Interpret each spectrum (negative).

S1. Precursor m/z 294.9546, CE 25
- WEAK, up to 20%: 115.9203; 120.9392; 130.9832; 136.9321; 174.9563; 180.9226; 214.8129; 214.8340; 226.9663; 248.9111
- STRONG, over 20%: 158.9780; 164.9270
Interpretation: Reads as inorganic or metal-containing ion. Estimated probability 0.80. The spectrum may be mixed. Retention time: 5.2 min.

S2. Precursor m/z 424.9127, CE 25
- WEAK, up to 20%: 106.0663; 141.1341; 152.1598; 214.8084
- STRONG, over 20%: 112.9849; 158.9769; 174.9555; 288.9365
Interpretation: Reads as inorganic or metal-containing ion. Estimated probability 0.80. Retention time: 5.2 min.

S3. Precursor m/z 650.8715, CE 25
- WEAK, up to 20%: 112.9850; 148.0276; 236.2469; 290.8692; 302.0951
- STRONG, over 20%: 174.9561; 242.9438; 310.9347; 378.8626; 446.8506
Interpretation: Reads as inorganic or metal-containing ion. Estimated probability 0.80. Retention time: 5.2 min.

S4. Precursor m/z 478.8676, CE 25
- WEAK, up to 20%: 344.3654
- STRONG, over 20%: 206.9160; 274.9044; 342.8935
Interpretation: Reads as inorganic or metal-containing ion. Estimated probability 0.80. Retention time: 5.2 min.

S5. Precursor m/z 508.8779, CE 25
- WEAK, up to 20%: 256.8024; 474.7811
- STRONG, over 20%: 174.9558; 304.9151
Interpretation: Reads as inorganic or metal-containing ion. Estimated probability 0.65. Retention time: 5.2 min.

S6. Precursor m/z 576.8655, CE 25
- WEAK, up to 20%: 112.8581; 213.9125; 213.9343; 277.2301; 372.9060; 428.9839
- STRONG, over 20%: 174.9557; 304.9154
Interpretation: Reads as inorganic or metal-containing ion. Estimated probability 0.80. Retention time: 5.2 min.

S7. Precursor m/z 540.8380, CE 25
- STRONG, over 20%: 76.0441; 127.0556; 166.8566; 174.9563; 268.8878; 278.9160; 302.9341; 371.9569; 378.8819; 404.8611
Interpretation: Reads as inorganic or metal-containing ion. Estimated probability 0.80. Retention time: 5.2 min.

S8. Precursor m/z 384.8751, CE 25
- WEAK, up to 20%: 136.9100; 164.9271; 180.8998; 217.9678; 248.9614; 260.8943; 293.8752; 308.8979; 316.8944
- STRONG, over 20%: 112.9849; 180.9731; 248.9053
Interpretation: Reads as inorganic or metal-containing ion. Estimated probability 0.80. The spectrum may be mixed. Retention time: 5.2 min.

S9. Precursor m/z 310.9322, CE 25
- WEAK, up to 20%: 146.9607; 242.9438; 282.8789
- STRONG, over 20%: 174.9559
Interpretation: Reads as inorganic or metal-containing ion. Estimated probability 0.80. Retention time: 5.2 min.

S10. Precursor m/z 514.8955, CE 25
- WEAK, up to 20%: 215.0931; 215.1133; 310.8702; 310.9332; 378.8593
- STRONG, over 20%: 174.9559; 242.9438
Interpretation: Reads as inorganic or metal-containing ion. Estimated probability 0.80. Retention time: 5.2 min.

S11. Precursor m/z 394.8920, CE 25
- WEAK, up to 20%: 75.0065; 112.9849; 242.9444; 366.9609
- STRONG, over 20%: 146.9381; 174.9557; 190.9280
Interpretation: Reads as inorganic or metal-containing ion. Estimated probability 0.80. Retention time: 5.2 min.

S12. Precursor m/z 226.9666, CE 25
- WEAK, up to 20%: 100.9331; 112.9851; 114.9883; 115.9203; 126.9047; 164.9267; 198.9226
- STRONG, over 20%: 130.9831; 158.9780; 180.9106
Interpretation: Reads as inorganic or metal-containing ion. Estimated probability 0.80. Retention time: 5.2 min.

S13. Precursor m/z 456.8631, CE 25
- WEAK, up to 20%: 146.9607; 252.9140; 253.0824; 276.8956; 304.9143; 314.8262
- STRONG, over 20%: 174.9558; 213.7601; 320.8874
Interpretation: Reads as inorganic or metal-containing ion. Estimated probability 0.80. Retention time: 5.2 min.

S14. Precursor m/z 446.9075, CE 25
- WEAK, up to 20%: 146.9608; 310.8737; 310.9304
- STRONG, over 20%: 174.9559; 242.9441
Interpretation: Reads as inorganic or metal-containing ion. Estimated probability 0.80. Retention time: 5.2 min.

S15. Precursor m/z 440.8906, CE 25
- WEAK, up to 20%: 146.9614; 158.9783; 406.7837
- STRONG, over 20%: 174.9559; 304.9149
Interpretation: Reads as inorganic or metal-containing ion. A better scan would help confirm this. Estimated probability 0.78. Retention time: 5.2 min.

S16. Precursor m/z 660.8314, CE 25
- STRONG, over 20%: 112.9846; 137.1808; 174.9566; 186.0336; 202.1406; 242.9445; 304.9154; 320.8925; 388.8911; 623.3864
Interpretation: Reads as inorganic or metal-containing ion. Estimated probability 0.80. Retention time: 5.2 min.

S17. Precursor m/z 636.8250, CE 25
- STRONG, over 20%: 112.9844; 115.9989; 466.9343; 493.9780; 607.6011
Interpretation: Reads as inorganic or metal-containing ion. Estimated probability 0.65. Retention time: 5.2 min.

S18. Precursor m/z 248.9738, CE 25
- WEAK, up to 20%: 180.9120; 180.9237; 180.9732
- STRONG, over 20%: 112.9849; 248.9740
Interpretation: Reads as inorganic or metal-containing ion. A better scan would help confirm this. Estimated probability 0.78. The spectrum may be mixed. Retention time: 5.2 min.

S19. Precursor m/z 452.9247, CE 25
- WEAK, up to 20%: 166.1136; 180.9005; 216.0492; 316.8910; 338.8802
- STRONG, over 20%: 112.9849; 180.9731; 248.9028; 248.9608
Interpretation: Reads as inorganic or metal-containing ion. Estimated probability 0.80. Retention time: 5.2 min.

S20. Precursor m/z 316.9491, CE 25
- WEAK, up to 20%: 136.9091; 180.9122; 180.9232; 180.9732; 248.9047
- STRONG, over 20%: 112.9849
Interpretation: Reads as inorganic or metal-containing ion. Estimated probability 0.80. Retention time: 5.2 min.

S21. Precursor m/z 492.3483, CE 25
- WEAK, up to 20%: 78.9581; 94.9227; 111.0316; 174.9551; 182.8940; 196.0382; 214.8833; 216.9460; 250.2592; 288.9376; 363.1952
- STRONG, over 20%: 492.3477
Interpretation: The ion is C25H51NO6P-. A better scan would help confirm this. Retention time: 5.2 min.

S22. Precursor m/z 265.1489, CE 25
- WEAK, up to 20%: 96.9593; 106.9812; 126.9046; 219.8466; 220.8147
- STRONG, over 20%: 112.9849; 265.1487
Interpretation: Best ion formula, uncertain: C12H25O4S-. Retention time: 5.2 min.

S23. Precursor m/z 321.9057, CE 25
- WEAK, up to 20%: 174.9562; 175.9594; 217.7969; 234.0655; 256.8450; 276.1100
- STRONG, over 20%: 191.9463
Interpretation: Reads as inorganic or metal-containing ion. Estimated probability 0.80. Retention time: 5.2 min.

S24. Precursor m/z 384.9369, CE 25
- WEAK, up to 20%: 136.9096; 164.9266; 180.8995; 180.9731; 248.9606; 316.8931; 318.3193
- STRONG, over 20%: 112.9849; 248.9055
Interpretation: Reads as inorganic or metal-containing ion. Estimated probability 0.80. Retention time: 5.2 min.

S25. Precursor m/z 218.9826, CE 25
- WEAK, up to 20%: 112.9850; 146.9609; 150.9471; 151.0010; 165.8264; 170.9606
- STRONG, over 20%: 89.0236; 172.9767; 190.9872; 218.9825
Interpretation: Reads as inorganic or metal-containing ion. Estimated probability 0.80. Retention time: 5.3 min.

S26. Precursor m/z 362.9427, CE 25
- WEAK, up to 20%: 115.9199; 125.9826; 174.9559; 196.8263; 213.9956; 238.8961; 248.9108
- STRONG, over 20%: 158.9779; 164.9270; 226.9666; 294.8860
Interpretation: Reads as inorganic or metal-containing ion. Estimated probability 0.80. Retention time: 5.3 min.

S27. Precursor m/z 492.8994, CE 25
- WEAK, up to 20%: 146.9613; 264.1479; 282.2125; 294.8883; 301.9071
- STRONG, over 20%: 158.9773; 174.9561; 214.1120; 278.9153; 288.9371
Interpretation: Reads as inorganic or metal-containing ion. Estimated probability 0.80. Retention time: 5.3 min.

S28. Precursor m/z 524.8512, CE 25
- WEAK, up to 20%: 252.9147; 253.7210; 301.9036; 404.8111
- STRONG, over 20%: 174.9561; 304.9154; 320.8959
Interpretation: Reads as inorganic or metal-containing ion. Estimated probability 0.80. Retention time: 5.3 min.

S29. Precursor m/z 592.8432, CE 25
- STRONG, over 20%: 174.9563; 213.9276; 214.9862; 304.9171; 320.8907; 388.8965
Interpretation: Reads as inorganic or metal-containing ion. Estimated probability 0.80. Retention time: 5.3 min.

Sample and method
Sample origin: Homo sapiens
MS platform: ABI Sciex 6600 TripleTOF
Preparation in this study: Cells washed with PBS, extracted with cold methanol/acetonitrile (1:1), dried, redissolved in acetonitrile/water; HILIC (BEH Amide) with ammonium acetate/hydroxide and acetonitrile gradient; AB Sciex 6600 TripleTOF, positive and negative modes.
Run details: material: Cultured cells; genotype: wild type; strain: PLC/PRF/5 (PLC) hepatocellular carcinoma cell line; chromatography: HILIC; ACQUITY UPLC BEH Amide (100 x 2.1mm,1.7um)
Title: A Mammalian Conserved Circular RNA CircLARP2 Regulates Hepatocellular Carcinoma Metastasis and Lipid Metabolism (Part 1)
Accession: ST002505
